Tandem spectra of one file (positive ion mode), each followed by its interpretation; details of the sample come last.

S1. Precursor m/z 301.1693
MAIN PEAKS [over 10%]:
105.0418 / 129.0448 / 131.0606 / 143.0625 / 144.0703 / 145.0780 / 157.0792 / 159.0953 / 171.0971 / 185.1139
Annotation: By mass alone: 131.0606 C8H7N2+, 129.0448 C8H5N2+. Retention 3.3 min.

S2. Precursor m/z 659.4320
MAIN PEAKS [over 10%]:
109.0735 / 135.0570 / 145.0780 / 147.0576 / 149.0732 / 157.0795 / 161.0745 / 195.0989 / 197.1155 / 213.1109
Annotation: Best ion formula, uncertain: C42H59O6+. Another ion of the same compound would help confirm this. Much of the strong signal is not assigned to this ion. Retention 4.7 min.

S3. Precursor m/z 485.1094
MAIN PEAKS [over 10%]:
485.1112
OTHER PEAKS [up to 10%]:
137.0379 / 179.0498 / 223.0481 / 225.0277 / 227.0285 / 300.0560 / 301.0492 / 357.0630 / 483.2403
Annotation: Likely siloxane background ion. A better scan would help confirm this. Retention 4.3 min.

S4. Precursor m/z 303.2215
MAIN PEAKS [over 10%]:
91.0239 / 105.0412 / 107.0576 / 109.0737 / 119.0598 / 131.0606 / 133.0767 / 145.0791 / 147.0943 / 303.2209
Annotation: Unknown. Retention 4.1 min.

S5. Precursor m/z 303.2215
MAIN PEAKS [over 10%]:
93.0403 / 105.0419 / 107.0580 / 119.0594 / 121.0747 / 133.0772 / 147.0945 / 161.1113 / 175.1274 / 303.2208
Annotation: No annotation. Retention 4.1 min.

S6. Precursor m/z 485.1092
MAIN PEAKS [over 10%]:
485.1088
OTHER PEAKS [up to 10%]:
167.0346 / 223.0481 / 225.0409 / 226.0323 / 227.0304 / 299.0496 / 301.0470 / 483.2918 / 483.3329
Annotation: Likely siloxane background ion. A better scan would help confirm this. Retention 4.2 min.

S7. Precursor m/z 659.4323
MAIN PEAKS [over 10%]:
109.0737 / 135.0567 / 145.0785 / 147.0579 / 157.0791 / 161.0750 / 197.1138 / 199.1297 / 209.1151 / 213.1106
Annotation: Best ion formula, uncertain: C42H59O6+. Another ion of the same compound would help confirm this. Much of the strong signal is not assigned to this ion. Retention 4.6 min.

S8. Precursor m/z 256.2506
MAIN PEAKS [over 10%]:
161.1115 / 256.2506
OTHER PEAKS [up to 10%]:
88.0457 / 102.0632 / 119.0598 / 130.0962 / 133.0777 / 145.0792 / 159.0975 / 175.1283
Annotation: No confident match or formula. Retention 4.2 min.

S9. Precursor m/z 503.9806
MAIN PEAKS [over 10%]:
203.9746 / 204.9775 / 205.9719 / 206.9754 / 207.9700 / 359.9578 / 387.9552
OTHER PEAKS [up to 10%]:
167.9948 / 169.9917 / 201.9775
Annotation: Likely inorganic or metal-containing ion. Retention 2.1 min.

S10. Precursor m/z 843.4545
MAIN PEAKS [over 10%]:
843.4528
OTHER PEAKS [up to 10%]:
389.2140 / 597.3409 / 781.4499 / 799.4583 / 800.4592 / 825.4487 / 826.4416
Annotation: Best ion formula, uncertain: C44H68NaO14+. A better scan would help confirm this. Retention 3.9 min.

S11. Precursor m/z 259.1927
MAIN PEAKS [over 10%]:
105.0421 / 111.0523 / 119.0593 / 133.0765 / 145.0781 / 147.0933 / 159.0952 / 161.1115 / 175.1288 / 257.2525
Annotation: By mass alone: 133.0765 C8H9N2+. Retention 4.2 min.

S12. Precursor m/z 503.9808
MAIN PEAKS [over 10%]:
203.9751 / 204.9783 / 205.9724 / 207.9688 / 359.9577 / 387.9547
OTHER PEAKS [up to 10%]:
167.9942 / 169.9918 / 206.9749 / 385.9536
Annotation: Likely inorganic or metal-containing ion. Retention 2.1 min.

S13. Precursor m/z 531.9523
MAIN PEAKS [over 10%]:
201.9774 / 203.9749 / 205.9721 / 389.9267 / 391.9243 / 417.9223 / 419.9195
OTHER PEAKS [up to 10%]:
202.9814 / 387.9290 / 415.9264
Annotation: Likely inorganic or metal-containing ion. Retention 2.7 min.

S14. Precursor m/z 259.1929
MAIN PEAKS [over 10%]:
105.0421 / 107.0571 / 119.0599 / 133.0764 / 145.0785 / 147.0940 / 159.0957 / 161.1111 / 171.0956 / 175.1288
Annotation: By mass alone: 133.0764 C8H9N2+, 119.0599 C7H7N2+. Retention 4.1 min.

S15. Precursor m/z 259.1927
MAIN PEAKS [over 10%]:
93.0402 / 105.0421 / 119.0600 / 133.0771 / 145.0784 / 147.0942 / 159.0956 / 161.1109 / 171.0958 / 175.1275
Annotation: By mass alone: 119.0600 C7H7N2+. Retention 4.2 min.

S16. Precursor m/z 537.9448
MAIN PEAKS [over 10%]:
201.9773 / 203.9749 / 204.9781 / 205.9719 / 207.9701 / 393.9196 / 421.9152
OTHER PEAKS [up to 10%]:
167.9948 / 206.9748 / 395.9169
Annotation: Likely inorganic or metal-containing ion. Retention 2.8 min.

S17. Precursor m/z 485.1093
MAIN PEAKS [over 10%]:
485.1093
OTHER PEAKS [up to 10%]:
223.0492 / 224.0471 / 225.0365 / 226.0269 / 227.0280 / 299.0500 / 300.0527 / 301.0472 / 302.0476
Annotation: Likely siloxane background ion. A better scan would help confirm this. Retention 4.2 min.

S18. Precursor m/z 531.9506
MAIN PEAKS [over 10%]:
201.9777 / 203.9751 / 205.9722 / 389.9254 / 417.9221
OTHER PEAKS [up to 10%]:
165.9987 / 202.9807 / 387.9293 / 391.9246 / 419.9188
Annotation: Likely inorganic or metal-containing ion. Retention 2.8 min.

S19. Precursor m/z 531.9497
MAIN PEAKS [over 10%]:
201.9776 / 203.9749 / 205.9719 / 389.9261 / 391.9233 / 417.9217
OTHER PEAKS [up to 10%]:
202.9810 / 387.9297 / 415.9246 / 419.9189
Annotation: Likely inorganic or metal-containing ion. Retention 2.7 min.

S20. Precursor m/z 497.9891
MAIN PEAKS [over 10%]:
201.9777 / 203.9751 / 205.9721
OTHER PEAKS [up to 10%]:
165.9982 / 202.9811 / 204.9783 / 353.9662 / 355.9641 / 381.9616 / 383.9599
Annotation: Likely inorganic or metal-containing ion. Retention 2.1 min.

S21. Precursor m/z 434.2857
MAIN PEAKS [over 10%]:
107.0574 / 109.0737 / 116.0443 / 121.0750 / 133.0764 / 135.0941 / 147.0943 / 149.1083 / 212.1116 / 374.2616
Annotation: By mass alone: 133.0764 C8H9N2+. Retention 3.4 min.

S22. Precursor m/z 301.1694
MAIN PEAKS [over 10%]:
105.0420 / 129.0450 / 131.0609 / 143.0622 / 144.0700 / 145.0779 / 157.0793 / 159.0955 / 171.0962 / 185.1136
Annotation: By mass alone: 131.0609 C8H7N2+, 129.0450 C8H5N2+. Retention 3.3 min.

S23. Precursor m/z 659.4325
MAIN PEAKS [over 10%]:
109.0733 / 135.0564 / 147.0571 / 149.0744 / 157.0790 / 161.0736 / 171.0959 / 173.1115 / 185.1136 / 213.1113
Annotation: Best ion formula, uncertain: C42H59O6+. Another ion of the same compound would help confirm this. Much of the strong signal is not assigned to this ion. Retention 4.7 min.

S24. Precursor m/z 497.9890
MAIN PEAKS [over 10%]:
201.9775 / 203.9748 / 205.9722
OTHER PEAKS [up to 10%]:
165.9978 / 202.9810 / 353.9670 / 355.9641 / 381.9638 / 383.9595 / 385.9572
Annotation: Likely inorganic or metal-containing ion. Retention 2.1 min.

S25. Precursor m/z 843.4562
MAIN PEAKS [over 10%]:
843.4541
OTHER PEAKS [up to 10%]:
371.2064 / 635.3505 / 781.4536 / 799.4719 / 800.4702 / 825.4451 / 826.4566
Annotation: Best ion formula, uncertain: C50H64N2NaO8+. Retention 3.9 min.
Peak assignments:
843.4541 C50H64N2NaO8+ precursor
825.4451 C50H62N2NaO7+ (H2O lost)
781.4536 C49H62N2NaO5+ (CH2O3 lost)
635.3505 C43H48NaO3+
371.2064 C19H31O7+
Chance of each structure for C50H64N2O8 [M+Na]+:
CNCc1cc(O)cc(C2C(=O)C3(C(=O)O)CC=CC2C2(C)C3C(O)CC3(C)C2CCC2=C(C(C)CC(O)C4OC4(C)C4CCCC4c4cccc(N)c4)C(=O)CC23C)c1 (in silico), p=0.08
CNCc1cc(O)cc(C2C(=O)C3(C)CC=CC2C2(C)C3C(O)CC3(C)C2CCC2=C(C(CC(O)C4OC4(C)C4CCCC4c4cccc(N)c4)C(=O)O)C(=O)CC23C)c1 (in silico), p=0.03
not listed, p=0.89

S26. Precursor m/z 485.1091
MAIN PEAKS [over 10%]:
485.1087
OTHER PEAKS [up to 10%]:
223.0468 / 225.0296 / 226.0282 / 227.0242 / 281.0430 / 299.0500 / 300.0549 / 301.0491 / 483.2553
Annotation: Likely siloxane background ion. A better scan would help confirm this. Retention 4.2 min.

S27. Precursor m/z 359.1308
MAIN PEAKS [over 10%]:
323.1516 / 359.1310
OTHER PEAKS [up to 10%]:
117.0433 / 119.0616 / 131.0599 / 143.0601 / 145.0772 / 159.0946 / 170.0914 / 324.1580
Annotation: By mass alone: 143.0601 C9H7N2+, 131.0599 C8H7N2+. Retention 3.3 min.

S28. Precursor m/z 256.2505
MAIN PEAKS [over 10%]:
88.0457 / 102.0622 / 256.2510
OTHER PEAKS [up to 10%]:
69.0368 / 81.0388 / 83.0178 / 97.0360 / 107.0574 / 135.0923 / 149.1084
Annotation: Not annotated. Retention 4.3 min.

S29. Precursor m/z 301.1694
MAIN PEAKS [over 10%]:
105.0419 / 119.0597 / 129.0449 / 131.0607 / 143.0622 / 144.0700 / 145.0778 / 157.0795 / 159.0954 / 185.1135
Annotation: By mass alone: 131.0607 C8H7N2+, 129.0449 C8H5N2+, 119.0597 C7H7N2+. Retention 3.3 min.

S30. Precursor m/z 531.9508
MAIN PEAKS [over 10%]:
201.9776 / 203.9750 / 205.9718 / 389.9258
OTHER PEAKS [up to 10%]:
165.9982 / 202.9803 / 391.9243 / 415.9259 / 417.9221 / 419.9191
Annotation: Likely inorganic or metal-containing ion. Retention 2.8 min.

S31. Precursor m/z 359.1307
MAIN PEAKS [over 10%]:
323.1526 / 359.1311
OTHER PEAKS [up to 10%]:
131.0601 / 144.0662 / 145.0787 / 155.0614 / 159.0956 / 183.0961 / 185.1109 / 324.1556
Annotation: Precursor loses HCl to 323.1526. By mass alone: 131.0601 C8H7N2+. Ranked ion formulas (unconfirmed): C15H24ClN4O2S+ (54% of fragment height). Retention 3.4 min.

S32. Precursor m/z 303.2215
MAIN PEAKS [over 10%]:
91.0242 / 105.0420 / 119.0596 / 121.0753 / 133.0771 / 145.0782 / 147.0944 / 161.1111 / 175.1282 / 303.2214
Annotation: No confident match or formula. Retention 4.0 min.

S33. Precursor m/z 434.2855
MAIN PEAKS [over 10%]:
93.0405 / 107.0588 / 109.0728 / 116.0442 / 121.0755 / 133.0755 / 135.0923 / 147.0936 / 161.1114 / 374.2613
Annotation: By mass alone: 133.0755 C8H9N2+, 121.0755 C7H9N2+. Retention 3.4 min.

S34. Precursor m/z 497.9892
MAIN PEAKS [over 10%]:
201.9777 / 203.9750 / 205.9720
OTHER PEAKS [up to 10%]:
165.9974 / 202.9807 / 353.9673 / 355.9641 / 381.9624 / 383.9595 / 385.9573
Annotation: Likely inorganic or metal-containing ion. Retention 2.0 min.

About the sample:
Source: Moorena bouillonii
Mass spectrometer: impact HD
Study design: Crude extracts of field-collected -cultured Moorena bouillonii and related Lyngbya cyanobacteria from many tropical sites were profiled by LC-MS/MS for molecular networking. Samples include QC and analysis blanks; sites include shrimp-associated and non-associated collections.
This injection: material: cyanobacterial biomass; extract: dichloromethane-methanol (2:1); setting: Solomon Islands; shrimp association: nonshrimp
Title: Moorena bouillonii extracts
